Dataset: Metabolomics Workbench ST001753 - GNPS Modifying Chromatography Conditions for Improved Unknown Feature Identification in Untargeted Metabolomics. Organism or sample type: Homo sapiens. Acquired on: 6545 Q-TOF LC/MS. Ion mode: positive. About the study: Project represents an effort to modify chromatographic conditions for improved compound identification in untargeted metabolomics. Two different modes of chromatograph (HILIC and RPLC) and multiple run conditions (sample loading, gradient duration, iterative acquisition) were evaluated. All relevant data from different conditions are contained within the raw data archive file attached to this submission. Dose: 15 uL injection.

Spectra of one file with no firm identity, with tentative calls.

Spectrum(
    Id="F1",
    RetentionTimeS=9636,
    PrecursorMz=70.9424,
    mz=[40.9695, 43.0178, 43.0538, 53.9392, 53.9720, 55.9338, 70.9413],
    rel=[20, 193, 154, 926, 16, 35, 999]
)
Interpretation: Likely inorganic or metal-containing ion.

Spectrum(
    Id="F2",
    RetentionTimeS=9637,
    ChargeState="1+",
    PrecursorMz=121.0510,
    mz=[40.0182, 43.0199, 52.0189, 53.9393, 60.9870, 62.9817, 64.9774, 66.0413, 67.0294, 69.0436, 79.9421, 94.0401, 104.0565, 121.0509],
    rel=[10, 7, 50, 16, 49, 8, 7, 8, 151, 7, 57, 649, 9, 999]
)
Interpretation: Main product ions: 94.0401 C4H4N3+, 67.0294 C3H3N2+, 52.0189 C3H2N+. [M+H]+ of C5H4N4, probably Purine, c1ncc2nc[nH]c2n1. Likely class: Diazines.
Candidates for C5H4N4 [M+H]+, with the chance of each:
  Purine, c1ncc2nc[nH]c2n1: 0.80
  4-aminopyrimidine-5-carbonitrile, N#Cc1cncnc1N: 0.04
  1H-pyrrolo[2,3-d]imidazol-5-imine, N=C1C=c2[nH]cnc2=N1: 0.03
  something else: 0.13

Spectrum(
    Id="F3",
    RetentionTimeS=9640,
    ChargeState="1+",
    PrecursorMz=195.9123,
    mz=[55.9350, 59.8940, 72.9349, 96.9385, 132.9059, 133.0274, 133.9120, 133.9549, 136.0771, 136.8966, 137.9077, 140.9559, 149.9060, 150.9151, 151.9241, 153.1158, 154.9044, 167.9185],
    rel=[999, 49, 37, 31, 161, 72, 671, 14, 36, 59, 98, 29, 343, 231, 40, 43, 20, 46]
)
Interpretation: Likely inorganic or metal-containing ion.

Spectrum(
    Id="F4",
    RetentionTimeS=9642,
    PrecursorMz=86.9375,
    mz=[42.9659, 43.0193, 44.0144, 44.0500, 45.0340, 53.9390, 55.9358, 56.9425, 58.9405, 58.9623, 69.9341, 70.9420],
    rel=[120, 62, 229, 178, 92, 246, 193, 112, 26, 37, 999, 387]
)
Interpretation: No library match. No formula scored well.

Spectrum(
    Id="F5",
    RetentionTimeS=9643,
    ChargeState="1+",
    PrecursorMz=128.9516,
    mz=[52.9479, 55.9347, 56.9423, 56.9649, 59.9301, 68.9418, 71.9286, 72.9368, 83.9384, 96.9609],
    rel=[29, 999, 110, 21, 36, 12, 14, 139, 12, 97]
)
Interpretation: Likely inorganic or metal-containing ion.

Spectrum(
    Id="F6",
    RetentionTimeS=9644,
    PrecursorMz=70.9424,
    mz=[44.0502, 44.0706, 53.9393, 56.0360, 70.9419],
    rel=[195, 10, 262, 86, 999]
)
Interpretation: Likely inorganic or metal-containing ion. This scan alone may not settle the call.

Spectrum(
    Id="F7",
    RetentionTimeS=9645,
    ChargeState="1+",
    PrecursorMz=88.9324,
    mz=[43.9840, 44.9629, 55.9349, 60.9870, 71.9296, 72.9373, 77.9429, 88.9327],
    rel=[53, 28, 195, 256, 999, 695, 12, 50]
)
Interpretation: Likely inorganic or metal-containing ion.

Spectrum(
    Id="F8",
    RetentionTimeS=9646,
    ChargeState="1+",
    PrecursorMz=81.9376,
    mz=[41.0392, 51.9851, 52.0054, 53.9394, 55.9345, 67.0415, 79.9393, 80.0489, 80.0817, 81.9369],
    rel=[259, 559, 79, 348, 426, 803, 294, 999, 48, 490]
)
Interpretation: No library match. No formula scored well.
